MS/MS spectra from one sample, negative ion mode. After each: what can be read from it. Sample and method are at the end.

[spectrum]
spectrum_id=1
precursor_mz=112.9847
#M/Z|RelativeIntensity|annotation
68.995|100|CF3- (CO2 lost)
97.930|7|
112.984|3|precursor
Result: [M-H]- of C2HF3O2, probably Trifluoroacetic acid, O=C(O)C(F)(F)F. Likely class: Carboxylic acids and derivatives. It comes off at 37 s. Energy setting: 57.
Possible structures for C2HF3O2 [M-H]- (probability): Trifluoroacetic acid, O=C(O)C(F)(F)F: 0.82 | something else: 0.18

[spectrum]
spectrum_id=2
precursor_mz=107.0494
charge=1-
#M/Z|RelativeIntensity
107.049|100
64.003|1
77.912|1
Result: The ion is C7H7O-. Possibly formed in the source. It comes off at 32 s. Energy setting: 57.

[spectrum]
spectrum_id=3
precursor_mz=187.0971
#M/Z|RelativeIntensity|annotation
125.096|100|C8H13O- (CH2O3 lost)
187.097|66|precursor
143.090|49|
131.090|13|
97.065|10|C6H9O- (C3H6O3 lost)
107.049|9|C7H7O- (C2H8O3 lost)
130.087|8|
99.925|7|
116.071|7|
116.995|7|
123.081|6|C8H11O- (CH2O2 + H2O lost)
117.075|6|
142.087|5|
57.033|5|C3H5O-
Result: [M-H]- of C9H16O4, probably Azelaic acid, O=C(O)CCCCCCCC(=O)O. Likely class: Fatty Acyls. It comes off at 32 s. Energy setting: 57.
Possible structures for C9H16O4 [M-H]- (probability): Azelaic acid, O=C(O)CCCCCCCC(=O)O: 0.72 | 3,4-dimethylheptanedioic acid, CC(CCC(=O)O)C(C)CC(=O)O: 0.08 | 3-ethylheptanedioic acid, CCC(CCCC(=O)O)CC(=O)O: 0.07 | something else: 0.13

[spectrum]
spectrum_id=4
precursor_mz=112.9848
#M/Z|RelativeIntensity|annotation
68.995|100|CF3- (CO2 lost)
112.985|4|precursor
Result: [M-H]- of C2HF3O2, probably Trifluoroacetic acid, O=C(O)C(F)(F)F. Likely class: Carboxylic acids and derivatives. A better scan would help confirm this. It comes off at 33 s. Energy setting: 57.
Possible structures for C2HF3O2 [M-H]- (probability): Trifluoroacetic acid, O=C(O)C(F)(F)F: 0.78 | something else: 0.22

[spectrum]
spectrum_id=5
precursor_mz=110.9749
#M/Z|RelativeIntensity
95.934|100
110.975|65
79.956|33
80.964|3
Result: Reads as inorganic or metal-containing ion. The spectrum may be mixed. It comes off at 41 s. Energy setting: 57.

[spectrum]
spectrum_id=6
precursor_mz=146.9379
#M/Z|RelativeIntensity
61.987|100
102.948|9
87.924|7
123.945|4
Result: Reads as inorganic or metal-containing ion. A better scan would help confirm this. The spectrum may be mixed. It comes off at 41 s. Energy setting: 57.

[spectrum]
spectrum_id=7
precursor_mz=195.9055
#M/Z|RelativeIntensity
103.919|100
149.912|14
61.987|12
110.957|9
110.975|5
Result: Reads as inorganic or metal-containing ion. It comes off at 40 s. Energy setting: 57.

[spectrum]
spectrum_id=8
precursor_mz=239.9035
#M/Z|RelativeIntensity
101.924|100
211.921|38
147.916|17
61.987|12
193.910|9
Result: Reads as inorganic or metal-containing ion. It comes off at 41 s. Energy setting: 57.

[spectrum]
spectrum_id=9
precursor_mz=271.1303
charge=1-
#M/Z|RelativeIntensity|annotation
271.130|100|precursor
88.039|70|C3H6NO2-
130.087|43|C6H12NO2-
182.082|37|C9H12NO3- (C3H7NO2 lost)
116.071|29|C5H10NO2-
227.140|22|C11H19N2O3- (CO2 lost)
227.103|18|C10H15N2O4- (C2H4O lost)
199.181|17|
116.994|15|C2HN2O4-
58.943|14|
Result: Ion formula probably C12H19N2O5-. The spectrum may be mixed. It comes off at 34 s. Energy setting: 57.

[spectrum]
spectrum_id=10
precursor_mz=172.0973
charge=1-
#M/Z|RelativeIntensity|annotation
130.087|100|C6H12NO2- (C2H2O lost)
172.097|23|precursor
128.107|4|C7H14NO- (CO2 lost)
Result: [M-H]- of C8H15NO3; a weak lead is N-acetyl-l-leucine, CC(=O)NC(CC(C)C)C(=O)O or something close to it. Likely class: Carboxylic acids and derivatives. It comes off at 39 s. Energy setting: 57.
Possible structures for C8H15NO3 [M-H]- (probability): N-acetyl-l-leucine, CC(=O)NC(CC(C)C)C(=O)O: 0.52 | N-Acetyl-allo-isoleucine, CCC(C)C(NC(C)=O)C(=O)O: 0.19 | something else: 0.29

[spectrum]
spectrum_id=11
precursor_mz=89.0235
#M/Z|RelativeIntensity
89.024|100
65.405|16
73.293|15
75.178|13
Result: The ion is C3H5O3-. A better scan would help confirm this. It comes off at 40 s. Energy setting: 57.

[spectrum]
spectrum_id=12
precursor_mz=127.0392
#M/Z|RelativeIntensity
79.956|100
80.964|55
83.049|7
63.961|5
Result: Reads as inorganic or metal-containing ion. The spectrum may be mixed. It comes off at 32 s. Energy setting: 57.

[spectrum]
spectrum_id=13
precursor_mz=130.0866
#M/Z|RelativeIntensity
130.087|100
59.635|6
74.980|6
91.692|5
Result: Ion formula probably C6H12NO2-. A better scan would help confirm this. It comes off at 32 s. Energy setting: 57.

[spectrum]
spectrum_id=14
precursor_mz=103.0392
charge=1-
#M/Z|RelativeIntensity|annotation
59.013|100|C2H3O2- (C2H4O lost)
103.039|20|precursor
73.029|15|C3H5O2- (CH2O lost)
93.890|4|
Result: Ion formula probably C4H7O3-. It comes off at 36 s. Energy setting: 57.

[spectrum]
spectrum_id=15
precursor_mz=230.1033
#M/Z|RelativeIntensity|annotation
59.013|100|C2H3O2-
142.087|81|C7H12NO2- (C3H4O3 lost)
168.103|75|C9H14NO2- (CH2O3 lost)
230.103|48|precursor
186.113|44|C9H16NO3- (CO2 lost)
142.065|43|
192.025|27|
68.949|25|
Result: Likely formula C10H17NO5 ([M-H]-, ion C10H16NO5-). It comes off at 39 s. Energy setting: 57.

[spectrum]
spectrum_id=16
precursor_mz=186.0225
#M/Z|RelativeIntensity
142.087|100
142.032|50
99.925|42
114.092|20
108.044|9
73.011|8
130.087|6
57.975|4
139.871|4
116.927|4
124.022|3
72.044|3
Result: Ion formula probably C7H8NO3S-. Much of the strong signal is not assigned to this ion. The spectrum may be mixed. It comes off at 37 s. Energy setting: 57.

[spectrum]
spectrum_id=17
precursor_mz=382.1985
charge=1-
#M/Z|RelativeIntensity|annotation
382.197|100|precursor
213.124|42|C10H17N2O3-
116.071|36|C5H10NO2-
265.120|29|
78.907|27|
61.987|24|
Result: The ion is C18H28N3O6-. A better scan would help confirm this. It comes off at 37 s. Energy setting: 57.

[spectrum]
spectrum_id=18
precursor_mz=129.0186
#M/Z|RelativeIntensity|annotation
85.029|100|C4H5O2- (CO2 lost)
81.952|19|
79.956|18|
80.964|6|
129.018|6|precursor
54.984|6|
Result: Likely formula C5H6O4 ([M-H]-, ion C5H5O4-). It comes off at 33 s. Energy setting: 57.
Possible structures for C5H6O4 [M-H]- (probability): Citraconic acid, CC(=CC(=O)O)C(=O)O: 0.11 | Itaconic acid, C=C(CC(=O)O)C(=O)O: 0.07 | 2-(4-oxooxetan-2-yl)acetic acid, O=C(O)CC1CC(=O)O1: 0.05 | 3-acetyloxirane-2-carboxylic acid, CC(=O)C1OC1C(=O)O: 0.03 | something else: 0.74

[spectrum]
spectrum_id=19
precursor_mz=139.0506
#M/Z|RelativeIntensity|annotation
95.024|100|C4H3N2O- (C2H4O lost)
139.051|21|precursor
55.018|8|C3H3O- (C3H4N2O lost)
95.049|8|
69.031|7|
111.008|6|
Result: Likely formula C6H8N2O2 ([M-H]-, ion C6H7N2O2-). A better scan would help confirm this. It comes off at 38 s. Energy setting: 57.

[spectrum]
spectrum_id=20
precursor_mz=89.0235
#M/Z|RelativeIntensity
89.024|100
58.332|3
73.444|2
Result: Ion formula probably C3H5O3-. Possibly formed in the source. It comes off at 35 s. Energy setting: 57.

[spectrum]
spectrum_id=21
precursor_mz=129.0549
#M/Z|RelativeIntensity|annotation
85.029|100|C4H5O2- (C2H4O lost)
129.055|36|precursor
104.938|21|
Result: Likely formula C6H10O3 ([M-H]-, ion C6H9O3-). A better scan would help confirm this. It comes off at 36 s. Energy setting: 57.
Possible structures for C6H10O3 [M-H]- (probability): 2-Oxohexanoic acid, CCCCC(=O)C(=O)O: 0.23 | 4-methyl-2-oxopentanoic acid, CC(C)CC(=O)C(=O)O: 0.04 | 4-hydroxy-2-methylidenepentanoic acid, C=C(CC(C)O)C(=O)O: 0.04 | something else: 0.69

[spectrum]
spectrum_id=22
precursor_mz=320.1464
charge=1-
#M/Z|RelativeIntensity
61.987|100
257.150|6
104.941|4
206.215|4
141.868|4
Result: Ion formula probably C12H22N3O7-. It comes off at 39 s. Energy setting: 57.

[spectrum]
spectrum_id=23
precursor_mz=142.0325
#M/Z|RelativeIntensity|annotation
73.011|100|C3H5S- (C3H3NO lost)
142.032|76|precursor
108.044|48|C6H6NO- (H2S lost)
Result: Ion formula probably C6H8NOS-. The spectrum may be mixed. It comes off at 37 s. Energy setting: 57.

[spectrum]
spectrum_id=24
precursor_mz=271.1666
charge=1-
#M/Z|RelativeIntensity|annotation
271.167|100|precursor
130.087|32|C6H12NO2-
88.039|30|C3H6NO2-
227.141|21|C11H19N2O3- (C2H4O lost)
116.071|20|C5H10NO2-
182.082|16|C9H12NO3- (C4H11NO lost)
185.165|11|C10H21N2O- (C3H2O3 lost)
199.182|10|C11H23N2O- (C2O3 lost)
170.155|7|C10H20NO-
140.072|7|C7H10NO2-
104.933|7|
140.034|6|C6H6NO3-
85.985|5|
186.803|5|
Result: Ion formula probably C13H23N2O4-. Likely class: Carboxylic acids and derivatives. The spectrum may be mixed. It comes off at 35 s. Energy setting: 57.
Possible structures for C13H24N2O4 [M-H]- (probability): CC(=O)NC(C(=O)NC(CC(C)C)C(=O)O)C(C)C: 0.07 | CC(=O)NC(CC(C)C)C(=O)NC(C(=O)O)C(C)C: 0.05 | something else: 0.88

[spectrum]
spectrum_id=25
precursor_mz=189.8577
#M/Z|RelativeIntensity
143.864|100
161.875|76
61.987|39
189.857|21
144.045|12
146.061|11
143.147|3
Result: Reads as inorganic or metal-containing ion. A better scan would help confirm this. It comes off at 38 s. Energy setting: 57.

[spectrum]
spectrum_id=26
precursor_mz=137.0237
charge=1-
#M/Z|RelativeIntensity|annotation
93.034|100|C6H5O- (CO2 lost)
137.024|16|precursor
65.039|4|
Result: Tentatively Salicylic acid, O=C(O)c1ccccc1O (C7H6O3, [M-H]-). It comes off at 32 s. Energy setting: 57.
Possible structures for C7H6O3 [M-H]- (probability): Salicylic acid, O=C(O)c1ccccc1O: 0.54 | 4-Hydroxybenzoic acid, O=C(O)c1ccc(O)cc1: 0.13 | 5-oxocyclohexa-1,3-diene-1-carboxylic acid, O=C1C=CC=C(C(=O)O)C1: 0.04 | something else: 0.29

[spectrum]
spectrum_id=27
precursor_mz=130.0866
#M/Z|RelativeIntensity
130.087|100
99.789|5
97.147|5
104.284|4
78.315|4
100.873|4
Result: The ion is C6H12NO2-. A better scan would help confirm this. It comes off at 37 s. Energy setting: 57.

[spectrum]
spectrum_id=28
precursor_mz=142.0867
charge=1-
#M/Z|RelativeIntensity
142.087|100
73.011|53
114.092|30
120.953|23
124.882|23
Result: Ion formula probably C7H12NO2-. Possibly formed in the source. It comes off at 34 s. Energy setting: 57.

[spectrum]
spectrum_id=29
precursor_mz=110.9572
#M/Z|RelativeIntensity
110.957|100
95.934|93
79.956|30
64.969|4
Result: Tentatively (sulfanylsulfonyl)methane, CS(=O)(=O)S (CH4O2S2, [M-H]-). Likely class: Sulfonyls. It comes off at 40 s. Energy setting: 57.
Possible structures for CH4O2S2 [M-H]- (probability): (sulfanylsulfonyl)methane, CS(=O)(=O)S: 0.53 | sulfinosulfanylmethane, CSS(=O)O: 0.14 | something else: 0.33

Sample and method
Acquired on: Thermo Q Exactive HF hybrid Orbitrap
Preparation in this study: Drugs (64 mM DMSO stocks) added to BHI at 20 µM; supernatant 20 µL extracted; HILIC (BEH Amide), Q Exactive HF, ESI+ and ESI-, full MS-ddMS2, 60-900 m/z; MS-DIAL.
Run details: dose: 20 µM; medium: Brain Heart Infusion; run type: medium control; material: bacterial growth medium; treatment: Trihexyphenidylhydrochloride
Title: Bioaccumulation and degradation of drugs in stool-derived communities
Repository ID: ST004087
